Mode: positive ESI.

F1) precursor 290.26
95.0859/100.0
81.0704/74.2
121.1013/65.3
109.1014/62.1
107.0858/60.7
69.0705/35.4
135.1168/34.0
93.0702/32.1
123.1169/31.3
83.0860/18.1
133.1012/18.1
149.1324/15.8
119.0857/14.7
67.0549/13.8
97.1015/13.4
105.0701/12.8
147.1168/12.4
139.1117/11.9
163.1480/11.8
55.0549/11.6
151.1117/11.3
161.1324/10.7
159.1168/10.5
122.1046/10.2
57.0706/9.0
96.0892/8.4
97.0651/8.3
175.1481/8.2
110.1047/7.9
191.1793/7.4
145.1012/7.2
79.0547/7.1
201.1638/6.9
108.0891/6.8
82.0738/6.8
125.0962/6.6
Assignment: Fragments with one fitting formula: 163.1480 C12H19+, 161.1324 C12H17+, 159.1168 C12H15+, 149.1324 C11H17+, 119.0857 C9H11+, 109.1014 C8H13+, 107.0858 C8H11+, 105.0701 C8H9+, 97.1015 C7H13+, 95.0859 C7H11+, 93.0702 C7H9+, 83.0860 C6H11+, 81.0704 C6H9+, 79.0547 C6H7+, 69.0705 C5H9+, 67.0549 C5H7+, 57.0706 C4H9+. No formula scored well. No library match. RT 6.8 min.

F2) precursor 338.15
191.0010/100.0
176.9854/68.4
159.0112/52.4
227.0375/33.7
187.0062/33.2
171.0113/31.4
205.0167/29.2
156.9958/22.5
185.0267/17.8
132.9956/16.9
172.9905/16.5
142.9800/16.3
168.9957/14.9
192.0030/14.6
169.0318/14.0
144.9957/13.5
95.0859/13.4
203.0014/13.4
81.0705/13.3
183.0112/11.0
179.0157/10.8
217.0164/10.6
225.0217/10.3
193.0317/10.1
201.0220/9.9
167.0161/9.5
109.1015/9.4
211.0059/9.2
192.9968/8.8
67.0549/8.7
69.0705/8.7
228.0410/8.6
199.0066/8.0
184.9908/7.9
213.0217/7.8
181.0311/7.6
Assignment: Fragments with one fitting formula: 109.1015 C8H13+, 95.0859 C7H11+, 81.0705 C6H9+, 69.0705 C5H9+, 67.0549 C5H7+. No formula scored well. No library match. RT 6.9 min.

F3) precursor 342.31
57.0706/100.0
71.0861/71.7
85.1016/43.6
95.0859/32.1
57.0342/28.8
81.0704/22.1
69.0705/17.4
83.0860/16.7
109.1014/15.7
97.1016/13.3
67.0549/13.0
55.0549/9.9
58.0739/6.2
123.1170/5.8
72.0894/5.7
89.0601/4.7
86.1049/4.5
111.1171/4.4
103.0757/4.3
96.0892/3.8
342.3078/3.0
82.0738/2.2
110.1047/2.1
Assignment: Fragments with one fitting formula: 109.1014 C8H13+, 97.1016 C7H13+, 95.0859 C7H11+, 85.1016 C6H13+, 83.0860 C6H11+, 81.0704 C6H9+, 71.0861 C5H11+, 69.0705 C5H9+, 67.0549 C5H7+, 55.0549 C4H7+. No formula scored well. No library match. RT 6.7 min.

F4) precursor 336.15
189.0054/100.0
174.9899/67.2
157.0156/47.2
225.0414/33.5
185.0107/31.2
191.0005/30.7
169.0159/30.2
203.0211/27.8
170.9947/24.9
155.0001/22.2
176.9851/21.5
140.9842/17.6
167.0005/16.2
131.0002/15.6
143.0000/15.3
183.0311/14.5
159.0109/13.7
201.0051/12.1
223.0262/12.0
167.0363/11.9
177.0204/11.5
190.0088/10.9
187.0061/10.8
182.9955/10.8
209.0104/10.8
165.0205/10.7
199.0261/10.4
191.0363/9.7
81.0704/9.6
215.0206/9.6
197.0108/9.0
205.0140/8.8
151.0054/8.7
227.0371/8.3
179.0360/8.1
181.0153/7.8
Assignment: Fragments with one fitting formula: 81.0704 C6H9+. No formula scored well. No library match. RT 6.9 min.

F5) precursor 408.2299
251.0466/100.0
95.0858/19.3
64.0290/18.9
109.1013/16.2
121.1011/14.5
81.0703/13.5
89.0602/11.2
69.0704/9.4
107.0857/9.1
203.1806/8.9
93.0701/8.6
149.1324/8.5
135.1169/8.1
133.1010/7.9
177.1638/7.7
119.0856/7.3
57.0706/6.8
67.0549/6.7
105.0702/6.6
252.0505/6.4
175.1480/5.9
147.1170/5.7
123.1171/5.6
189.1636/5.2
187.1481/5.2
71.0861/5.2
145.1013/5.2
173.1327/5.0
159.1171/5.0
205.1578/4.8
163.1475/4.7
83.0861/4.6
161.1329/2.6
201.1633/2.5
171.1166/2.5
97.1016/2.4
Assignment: Fragments with one fitting formula: 149.1324 C11H17+, 119.0856 C9H11+, 109.1013 C8H13+, 107.0857 C8H11+, 105.0702 C8H9+, 95.0858 C7H11+, 93.0701 C7H9+, 89.0602 C4H9O2+, 81.0703 C6H9+, 71.0861 C5H11+, 69.0704 C5H9+, 67.0549 C5H7+, 57.0706 C4H9+. No formula scored well. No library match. RT 6.8 min.

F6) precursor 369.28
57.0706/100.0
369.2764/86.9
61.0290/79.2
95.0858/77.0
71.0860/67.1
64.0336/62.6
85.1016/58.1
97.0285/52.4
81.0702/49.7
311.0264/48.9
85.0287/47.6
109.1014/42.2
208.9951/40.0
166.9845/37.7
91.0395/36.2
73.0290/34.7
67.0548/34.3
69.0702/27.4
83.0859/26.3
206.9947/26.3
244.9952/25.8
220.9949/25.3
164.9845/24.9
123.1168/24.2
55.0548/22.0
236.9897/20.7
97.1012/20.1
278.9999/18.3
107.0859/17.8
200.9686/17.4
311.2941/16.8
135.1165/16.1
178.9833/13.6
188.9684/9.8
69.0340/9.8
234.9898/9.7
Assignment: Fragments with one fitting formula: 109.1014 C8H13+, 107.0859 C8H11+, 97.1012 C7H13+, 97.0285 C5H5O2+, 95.0858 C7H11+, 91.0395 C3H7O3+, 85.1016 C6H13+, 85.0287 C4H5O2+, 83.0859 C6H11+, 81.0702 C6H9+, 73.0290 C3H5O2+, 71.0860 C5H11+, 69.0702 C5H9+, 69.0340 C4H5O+, 67.0548 C5H7+, 61.0290 C2H5O2+, 57.0706 C4H9+, 55.0548 C4H7+. No formula scored well. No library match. RT 6.7 min.

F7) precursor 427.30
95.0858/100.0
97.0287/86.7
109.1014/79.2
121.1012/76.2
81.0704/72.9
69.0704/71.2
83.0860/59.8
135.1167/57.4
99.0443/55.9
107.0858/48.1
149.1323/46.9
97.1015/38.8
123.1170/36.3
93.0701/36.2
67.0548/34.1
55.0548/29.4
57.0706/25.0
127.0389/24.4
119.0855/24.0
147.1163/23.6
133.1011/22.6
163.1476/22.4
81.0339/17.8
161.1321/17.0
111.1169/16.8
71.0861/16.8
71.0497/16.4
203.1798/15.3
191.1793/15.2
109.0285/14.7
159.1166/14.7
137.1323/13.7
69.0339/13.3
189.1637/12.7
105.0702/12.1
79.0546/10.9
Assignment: Fragments with one fitting formula: 161.1321 C12H17+, 159.1166 C12H15+, 149.1323 C11H17+, 137.1323 C10H17+, 127.0389 C6H7O3+, 119.0855 C9H11+, 111.1169 C8H15+, 109.1014 C8H13+, 109.0285 C6H5O2+, 107.0858 C8H11+, 105.0702 C8H9+, 99.0443 C5H7O2+, 97.1015 C7H13+, 97.0287 C5H5O2+, 95.0858 C7H11+, 93.0701 C7H9+, 83.0860 C6H11+, 81.0704 C6H9+, 81.0339 C5H5O+, 79.0546 C6H7+, 71.0861 C5H11+, 71.0497 C4H7O+, 69.0704 C5H9+, 69.0339 C4H5O+, 67.0548 C5H7+, 57.0706 C4H9+, 55.0548 C4H7+. No formula scored well. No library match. RT 6.8 min.

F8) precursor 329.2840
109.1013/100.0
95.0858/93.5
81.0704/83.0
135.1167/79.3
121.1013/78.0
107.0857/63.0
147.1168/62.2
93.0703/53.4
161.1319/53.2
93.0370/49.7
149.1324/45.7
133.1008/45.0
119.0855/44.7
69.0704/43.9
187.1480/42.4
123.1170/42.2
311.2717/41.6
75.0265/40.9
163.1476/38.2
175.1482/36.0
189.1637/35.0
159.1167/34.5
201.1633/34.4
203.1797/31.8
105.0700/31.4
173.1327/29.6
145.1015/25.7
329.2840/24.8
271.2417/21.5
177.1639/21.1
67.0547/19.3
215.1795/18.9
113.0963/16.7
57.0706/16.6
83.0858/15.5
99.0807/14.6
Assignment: Fragments with one fitting formula: 173.1327 C13H17+, 159.1167 C12H15+, 149.1324 C11H17+, 119.0855 C9H11+, 113.0963 C7H13O+, 109.1013 C8H13+, 107.0857 C8H11+, 105.0700 C8H9+, 99.0807 C6H11O+, 95.0858 C7H11+, 93.0703 C7H9+, 83.0858 C6H11+, 81.0704 C6H9+, 69.0704 C5H9+, 67.0547 C5H7+, 57.0706 C4H9+. No formula scored well. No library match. RT 6.9 min.

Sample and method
Organism: Euphorbiaceae
Mass spectrometer: Q-Exactive Plus
Preparation in this study: Crude EtOAc extracts of plant material; Q-Exactive Plus, data-dependent MS2, positive ionisation mode.
Study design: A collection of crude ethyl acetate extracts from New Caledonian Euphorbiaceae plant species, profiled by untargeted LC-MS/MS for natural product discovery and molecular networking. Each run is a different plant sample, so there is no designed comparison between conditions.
Method: Q-Exactive Plus, ddMS2, positive mode
Material: plant crude extract
Setting: New Caledonia
Extract: ethyl acetate
Title: New Caledonian Euphorbiaceae part1
